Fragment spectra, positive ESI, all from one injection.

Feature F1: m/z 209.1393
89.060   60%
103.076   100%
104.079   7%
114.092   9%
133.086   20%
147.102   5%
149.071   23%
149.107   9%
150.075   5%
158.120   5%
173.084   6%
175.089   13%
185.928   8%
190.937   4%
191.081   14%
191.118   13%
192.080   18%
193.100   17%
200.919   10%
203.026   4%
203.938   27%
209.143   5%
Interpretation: Fragment formulas: 133.086 C6H13O3+, 103.076 C5H11O2+, 89.060 C4H9O2+. Likely COCCOCCOCCOCCO (C9H20O5, [M+H]+). Likely class: Organooxygen compounds. It comes off at 1.3 min.
Ranked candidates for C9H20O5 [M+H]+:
  COCCOCCOCCOCCO: 0.73
  something else: 0.27

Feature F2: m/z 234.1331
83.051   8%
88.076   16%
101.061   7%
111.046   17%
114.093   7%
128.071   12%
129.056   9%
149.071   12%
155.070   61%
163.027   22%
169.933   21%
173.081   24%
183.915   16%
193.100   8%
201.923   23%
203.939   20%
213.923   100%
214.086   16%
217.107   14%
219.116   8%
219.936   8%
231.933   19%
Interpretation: Mass differences fit NH3 to 217.107, C6H10O4 to 88.076. Peaks explained: 217.107 C10H17O5+, 111.046 C6H7O2+. Best ion formula, uncertain: C10H20NO5+. Some main peaks are unassigned, so the spectrum may be mixed. It comes off at 1.2 min.

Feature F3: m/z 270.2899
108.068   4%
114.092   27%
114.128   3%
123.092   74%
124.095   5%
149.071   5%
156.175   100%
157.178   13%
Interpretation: Best ion formula, uncertain: C16H36N3+. It comes off at 1.5 min.

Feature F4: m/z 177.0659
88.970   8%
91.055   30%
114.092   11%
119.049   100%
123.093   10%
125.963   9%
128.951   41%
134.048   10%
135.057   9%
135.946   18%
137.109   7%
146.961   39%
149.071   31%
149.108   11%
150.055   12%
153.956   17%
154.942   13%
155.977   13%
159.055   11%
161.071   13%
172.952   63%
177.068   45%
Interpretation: Mass differences fit H2O to 159.055, HCN to 150.055, CO to 149.071. Assigned ions: 159.055 C9H7N2O+, 150.055 C8H8NO2+, 149.071 C8H9N2O+, 135.057 C7H7N2O+, 119.049 C8H7O+, 91.055 C7H7+. Likely formula C9H8N2O2 ([M+H]+, ion C9H9N2O2+). It comes off at 1.1 min.

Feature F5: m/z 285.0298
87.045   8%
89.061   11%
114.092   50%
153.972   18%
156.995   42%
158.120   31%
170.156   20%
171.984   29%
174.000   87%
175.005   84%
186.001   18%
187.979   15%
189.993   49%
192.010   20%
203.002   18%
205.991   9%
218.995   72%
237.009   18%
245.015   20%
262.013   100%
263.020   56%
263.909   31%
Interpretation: Likely iron adduct ion: FeC10H15NO5+. It comes off at 1.2 min.

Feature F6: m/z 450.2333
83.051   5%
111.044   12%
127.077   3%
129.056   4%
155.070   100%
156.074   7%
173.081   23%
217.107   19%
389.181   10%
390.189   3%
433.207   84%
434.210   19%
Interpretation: Mass differences fit NH3 to 433.207. Fragment formulas: 433.207 C20H33O10+, 389.181 C18H29O9+, 217.107 C10H17O5+, 111.044 C6H7O2+. Likely 1,4,7,14,17,20-hexaoxacyclohexacosane-8,13,21,26-tetrone, O=C1CCCCC(=O)OCCOCCOC(=O)CCCCC(=O)OCCOCCO1 (C20H32O10, [M+NH4]+). Likely class: Carboxylic acids and derivatives. It comes off at 1.4 min.
Ranked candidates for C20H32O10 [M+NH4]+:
  1,4,7,14,17,20-hexaoxacyclohexacosane-8,13,21,26-tetrone, O=C1CCCCC(=O)OCCOCCOC(=O)CCCCC(=O)OCCOCCO1: 0.74
  something else: 0.26

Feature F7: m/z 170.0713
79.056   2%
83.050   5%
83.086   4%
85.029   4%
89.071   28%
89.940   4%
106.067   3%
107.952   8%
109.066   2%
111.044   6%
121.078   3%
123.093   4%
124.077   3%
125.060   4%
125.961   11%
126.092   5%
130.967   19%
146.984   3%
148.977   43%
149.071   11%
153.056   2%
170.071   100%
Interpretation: Fragments with one fitting formula: 124.077 C7H10NO+, 89.071 C3H9N2O+. Formula: undetermined. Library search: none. It comes off at 1.4 min.

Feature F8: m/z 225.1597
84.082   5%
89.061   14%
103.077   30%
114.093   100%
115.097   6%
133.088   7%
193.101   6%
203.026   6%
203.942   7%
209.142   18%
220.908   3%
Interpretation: Formula candidates: C12H21N2O2+ 0.58. If C12H21N2O2+: fragment formulas: 114.093 C6H12NO+, 103.077 C5H11O2+, 84.082 C5H10N+. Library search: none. It comes off at 1.2 min.

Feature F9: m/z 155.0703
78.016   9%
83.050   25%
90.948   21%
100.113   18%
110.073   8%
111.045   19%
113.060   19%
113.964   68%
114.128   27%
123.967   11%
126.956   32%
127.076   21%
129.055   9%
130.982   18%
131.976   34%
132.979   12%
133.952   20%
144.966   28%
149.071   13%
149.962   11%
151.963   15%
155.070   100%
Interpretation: Mass differences fit CO to 127.076, C2H2O to 113.060. Best ion formula, uncertain: C8H11O3+. This scan alone may not settle the call. Some main peaks are unassigned, so the spectrum may be mixed. It comes off at 1.3 min.

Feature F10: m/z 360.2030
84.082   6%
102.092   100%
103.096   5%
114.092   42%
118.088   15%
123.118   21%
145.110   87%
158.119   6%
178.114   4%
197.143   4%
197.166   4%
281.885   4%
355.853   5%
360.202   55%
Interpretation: Likely formula C17H29NO7 ([M+H]+, ion C17H30NO7+). This scan alone may not settle the call. It comes off at 1.4 min.
Ranked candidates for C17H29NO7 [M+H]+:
  CC1(C)CC(OC(=O)CC(CC(=O)O)C(=O)O)CC(C)(C)N1CCO (in silico): 0.11
  something else: 0.89

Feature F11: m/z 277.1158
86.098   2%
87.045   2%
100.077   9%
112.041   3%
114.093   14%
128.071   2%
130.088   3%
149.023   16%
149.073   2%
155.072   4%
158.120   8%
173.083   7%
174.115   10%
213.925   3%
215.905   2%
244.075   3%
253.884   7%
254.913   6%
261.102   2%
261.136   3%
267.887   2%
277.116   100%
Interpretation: [M+Na]+ of C12H18N2O4; a weak lead is Cc1ccc(NC(=O)OCCOCCO)cc1N or something close to it. Likely class: Benzene and substituted derivatives. Another ion of the same compound would help confirm this. It comes off at 1.4 min.

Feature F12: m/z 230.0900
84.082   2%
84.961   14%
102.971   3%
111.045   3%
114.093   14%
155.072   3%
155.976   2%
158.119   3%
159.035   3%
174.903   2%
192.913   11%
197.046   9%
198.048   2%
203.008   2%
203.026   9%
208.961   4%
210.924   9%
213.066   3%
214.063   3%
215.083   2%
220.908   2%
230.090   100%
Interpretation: Mass differences fit NH3 to 213.066. The ion is C10H13N3NaO2+. Another ion of the same compound would help confirm this. It comes off at 1.4 min.

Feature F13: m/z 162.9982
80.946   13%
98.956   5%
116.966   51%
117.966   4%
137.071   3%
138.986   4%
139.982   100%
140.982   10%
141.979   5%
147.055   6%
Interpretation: Likely inorganic or metal-containing ion. It comes off at 1.2 min.

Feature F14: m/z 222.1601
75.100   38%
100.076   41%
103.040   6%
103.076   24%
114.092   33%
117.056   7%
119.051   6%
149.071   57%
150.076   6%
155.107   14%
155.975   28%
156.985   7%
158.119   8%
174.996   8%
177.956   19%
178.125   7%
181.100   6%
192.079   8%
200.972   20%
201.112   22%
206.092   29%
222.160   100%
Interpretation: Assigned ions: 149.071 C8H9N2O+, 100.076 C5H10NO+. Likely formula C12H19N3O ([M+H]+, ion C12H20N3O+). It comes off at 1.4 min.

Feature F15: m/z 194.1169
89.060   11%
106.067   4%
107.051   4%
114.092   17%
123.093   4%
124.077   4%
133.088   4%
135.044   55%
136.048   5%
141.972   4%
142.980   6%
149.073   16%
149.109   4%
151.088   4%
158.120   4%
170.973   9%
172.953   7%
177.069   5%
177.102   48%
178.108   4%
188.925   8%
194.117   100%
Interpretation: Mass differences fit C3H9N to 135.044. Peaks explained: 135.044 C8H7O2+, 114.092 C6H12NO+, 107.051 C7H7O+. The ion is C11H16NO2+. It comes off at 1.4 min.

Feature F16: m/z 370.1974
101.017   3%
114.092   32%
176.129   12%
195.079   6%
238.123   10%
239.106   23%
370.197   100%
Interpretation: Formula candidates: C17H28N3O6+ 0.17. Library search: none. It comes off at 1.4 min.

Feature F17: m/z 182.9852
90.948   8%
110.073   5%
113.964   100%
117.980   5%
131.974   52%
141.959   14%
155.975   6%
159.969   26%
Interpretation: Likely inorganic or metal-containing ion. It comes off at 1.3 min.

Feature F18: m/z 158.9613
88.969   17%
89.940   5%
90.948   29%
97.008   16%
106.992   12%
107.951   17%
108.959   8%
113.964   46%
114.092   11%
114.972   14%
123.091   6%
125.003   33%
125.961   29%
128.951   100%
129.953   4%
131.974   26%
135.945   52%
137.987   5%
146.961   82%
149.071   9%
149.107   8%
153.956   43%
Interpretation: Likely inorganic or metal-containing ion. It comes off at 1.4 min.

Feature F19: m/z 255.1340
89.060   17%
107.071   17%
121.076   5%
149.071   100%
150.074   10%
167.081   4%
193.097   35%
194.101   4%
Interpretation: Peaks explained: 193.097 C10H13N2O2+, 167.081 C8H11N2O2+, 149.071 C8H9N2O+, 121.076 C7H9N2+, 107.071 C4H11O3+, 89.060 C4H9O2+. [M+H]+ of C12H18N2O4; a weak lead is Cc1ccc(NC(=O)OCCOCCO)cc1N or something close to it. Likely class: Benzene and substituted derivatives. It comes off at 1.4 min.
Ranked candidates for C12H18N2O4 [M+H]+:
  Cc1ccc(NC(=O)OCCOCCO)cc1N: 0.39
  Cc1ccc(N)cc1NC(=O)OCCOCCO: 0.21
  Cc1c(N)cccc1NC(=O)OCCOCCO: 0.15
  something else: 0.25

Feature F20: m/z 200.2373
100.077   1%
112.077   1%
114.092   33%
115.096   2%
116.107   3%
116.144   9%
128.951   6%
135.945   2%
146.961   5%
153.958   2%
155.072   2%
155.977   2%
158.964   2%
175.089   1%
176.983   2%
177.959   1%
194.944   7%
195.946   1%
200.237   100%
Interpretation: Best ion formula, uncertain: C13H30N+. It comes off at 1.4 min.

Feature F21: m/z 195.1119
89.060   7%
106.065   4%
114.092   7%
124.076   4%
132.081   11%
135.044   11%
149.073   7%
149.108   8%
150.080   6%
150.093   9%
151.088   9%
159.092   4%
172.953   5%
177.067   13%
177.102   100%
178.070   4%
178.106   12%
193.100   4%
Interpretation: Mass differences fit H2O to 177.102. Best ion formula, uncertain: C10H15N2O2+. Another ion of the same compound would help confirm this. It comes off at 1.3 min.

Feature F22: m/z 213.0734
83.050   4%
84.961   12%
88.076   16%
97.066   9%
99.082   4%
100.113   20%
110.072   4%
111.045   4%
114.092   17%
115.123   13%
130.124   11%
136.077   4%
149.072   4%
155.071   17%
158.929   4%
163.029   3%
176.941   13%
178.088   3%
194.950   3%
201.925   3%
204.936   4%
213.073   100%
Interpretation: Formula: undetermined. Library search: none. It comes off at 1.1 min.

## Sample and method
Organism: Homo sapiens
Mass spectrometer: Q Exactive
Study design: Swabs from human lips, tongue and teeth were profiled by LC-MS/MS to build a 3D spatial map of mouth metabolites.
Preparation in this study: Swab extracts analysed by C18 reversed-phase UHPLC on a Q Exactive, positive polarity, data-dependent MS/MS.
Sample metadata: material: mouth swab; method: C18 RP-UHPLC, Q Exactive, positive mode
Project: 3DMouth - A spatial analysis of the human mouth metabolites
Keywords: Human, Swab, Mouth, Teeth
Repository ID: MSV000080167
